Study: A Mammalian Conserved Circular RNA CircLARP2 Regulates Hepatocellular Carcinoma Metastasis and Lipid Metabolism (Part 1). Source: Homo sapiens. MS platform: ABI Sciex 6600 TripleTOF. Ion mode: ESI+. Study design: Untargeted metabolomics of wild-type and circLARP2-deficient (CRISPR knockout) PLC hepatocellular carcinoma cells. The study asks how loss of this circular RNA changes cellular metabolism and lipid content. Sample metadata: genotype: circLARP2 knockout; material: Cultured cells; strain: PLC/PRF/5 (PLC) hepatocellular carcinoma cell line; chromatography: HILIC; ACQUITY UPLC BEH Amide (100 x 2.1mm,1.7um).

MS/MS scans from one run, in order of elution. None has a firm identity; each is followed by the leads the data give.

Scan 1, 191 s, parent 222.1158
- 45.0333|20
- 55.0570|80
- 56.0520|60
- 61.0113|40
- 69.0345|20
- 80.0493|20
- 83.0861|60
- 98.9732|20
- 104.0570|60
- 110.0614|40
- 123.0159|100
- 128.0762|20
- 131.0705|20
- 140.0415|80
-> Ion formula probably C9H20NO3S+. A better scan would help confirm this. Some main peaks are unassigned, so the spectrum may be mixed.

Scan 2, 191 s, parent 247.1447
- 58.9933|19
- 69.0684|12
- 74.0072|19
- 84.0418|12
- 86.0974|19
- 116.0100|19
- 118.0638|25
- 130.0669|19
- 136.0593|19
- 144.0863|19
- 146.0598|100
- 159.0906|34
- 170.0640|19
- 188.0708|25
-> Ion formula probably C14H19N2O2+. A better scan would help confirm this. Some main peaks are unassigned, so the spectrum may be mixed. The spectrum may be mixed.

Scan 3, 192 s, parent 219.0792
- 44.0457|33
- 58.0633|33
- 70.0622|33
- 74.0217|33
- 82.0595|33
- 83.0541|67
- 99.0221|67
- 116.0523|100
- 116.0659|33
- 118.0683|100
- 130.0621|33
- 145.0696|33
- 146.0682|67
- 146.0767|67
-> Ion formula probably C8H15N2O3S+. This spectrum alone may not be enough to confirm it. Estimated probability 0.70. The spectrum may be mixed.
Peak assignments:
116.0523: C5H10NS+ loss of C3H5NO3
118.0683: C5H12NS+ loss of C3H3NO3
Possible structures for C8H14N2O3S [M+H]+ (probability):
CC1(C)NC(C(=O)NCC(=O)O)CS1 (in silico) 7%
CCC1NC(C(=O)NCC(=O)O)CS1 (in silico) 4%
something else 89%

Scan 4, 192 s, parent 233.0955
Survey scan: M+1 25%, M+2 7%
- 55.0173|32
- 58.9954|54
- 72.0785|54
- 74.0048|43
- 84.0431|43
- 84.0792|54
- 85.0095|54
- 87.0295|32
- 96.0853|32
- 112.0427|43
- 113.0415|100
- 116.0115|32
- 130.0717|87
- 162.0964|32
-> Likely formula C9H16N2O3S ([M+H]+, ion C9H17N2O3S+).

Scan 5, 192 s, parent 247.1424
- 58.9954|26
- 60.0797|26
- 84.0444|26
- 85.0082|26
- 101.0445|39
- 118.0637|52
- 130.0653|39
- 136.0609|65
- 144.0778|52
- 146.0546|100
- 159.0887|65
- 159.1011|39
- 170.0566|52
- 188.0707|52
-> Ion formula probably C14H19N2O2+. Some main peaks are unassigned, so the spectrum may be mixed. The spectrum may be mixed.

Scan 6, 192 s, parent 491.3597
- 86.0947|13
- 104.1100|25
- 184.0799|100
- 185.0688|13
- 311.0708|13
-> Ion formula probably C25H52N2O5P+. Another ion of the same compound would help confirm this. Some main peaks are unassigned, so the spectrum may be mixed.

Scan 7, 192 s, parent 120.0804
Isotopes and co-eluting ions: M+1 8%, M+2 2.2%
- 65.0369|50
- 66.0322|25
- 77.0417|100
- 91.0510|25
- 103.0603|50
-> Ion formula probably C8H10N+. Possibly formed in the source. Some main peaks are unassigned, so the spectrum may be mixed.

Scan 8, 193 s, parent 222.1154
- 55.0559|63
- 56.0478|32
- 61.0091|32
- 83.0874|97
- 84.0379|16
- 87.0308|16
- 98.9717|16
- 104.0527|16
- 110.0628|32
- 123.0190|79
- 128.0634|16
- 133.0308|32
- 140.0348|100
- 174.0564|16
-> Ion formula probably C9H20NO3S+. Some main peaks are unassigned, so the spectrum may be mixed.

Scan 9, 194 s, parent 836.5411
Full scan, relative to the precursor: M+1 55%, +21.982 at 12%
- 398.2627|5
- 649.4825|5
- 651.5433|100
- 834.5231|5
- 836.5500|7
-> Ion formula probably C46H79NO10P+.

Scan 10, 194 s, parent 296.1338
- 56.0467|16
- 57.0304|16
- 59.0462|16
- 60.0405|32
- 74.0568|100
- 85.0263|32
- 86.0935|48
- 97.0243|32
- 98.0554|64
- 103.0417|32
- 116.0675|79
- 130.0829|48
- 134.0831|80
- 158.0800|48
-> Ion formula probably C12H18N5O4+. This spectrum alone may not be enough to confirm it.

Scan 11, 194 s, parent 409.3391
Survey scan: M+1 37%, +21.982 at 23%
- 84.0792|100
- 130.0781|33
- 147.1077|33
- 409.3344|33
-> Composition C24H45N2O3+; not identified further. A better scan would help confirm this.

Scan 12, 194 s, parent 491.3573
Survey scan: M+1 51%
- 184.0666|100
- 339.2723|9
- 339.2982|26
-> Ion formula probably C25H52N2O5P+. Another ion of the same compound would help confirm this.

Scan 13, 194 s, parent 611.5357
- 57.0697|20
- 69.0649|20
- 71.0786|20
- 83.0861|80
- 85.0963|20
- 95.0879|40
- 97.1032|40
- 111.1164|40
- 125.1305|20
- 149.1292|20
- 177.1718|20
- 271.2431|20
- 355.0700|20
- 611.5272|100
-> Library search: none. Formula: undetermined. Fragments with one fitting formula: 111.1164 C8H15+, 83.0861 C6H11+, 57.0697 C4H9+. The spectrum may be mixed.

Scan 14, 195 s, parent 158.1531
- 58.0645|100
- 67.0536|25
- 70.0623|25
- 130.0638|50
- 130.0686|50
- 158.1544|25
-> Ion formula probably C9H20NO+. Estimated probability 0.81. The spectrum may be mixed.
Peak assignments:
58.0645: C3H8N+ loss of C6H12O
67.0536: C5H7+ loss of C4H13NO
158.1544: C9H20NO+ precursor
Possible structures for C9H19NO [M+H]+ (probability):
2,2,6,6-Tetramethyl-4-piperidinol, CC1(C)CC(O)CC(C)(C)N1 47%
2-(5,5-dimethyloxan-2-yl)ethanamine, CC1(C)CCC(CCN)OC1 4%
something else 49%

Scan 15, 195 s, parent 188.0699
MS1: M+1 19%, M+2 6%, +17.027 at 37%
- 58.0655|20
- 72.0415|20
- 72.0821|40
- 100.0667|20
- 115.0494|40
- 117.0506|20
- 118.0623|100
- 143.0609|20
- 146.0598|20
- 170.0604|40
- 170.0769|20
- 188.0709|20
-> Composition C11H10NO2+; not identified further. Some main peaks are unassigned, so the spectrum may be mixed.
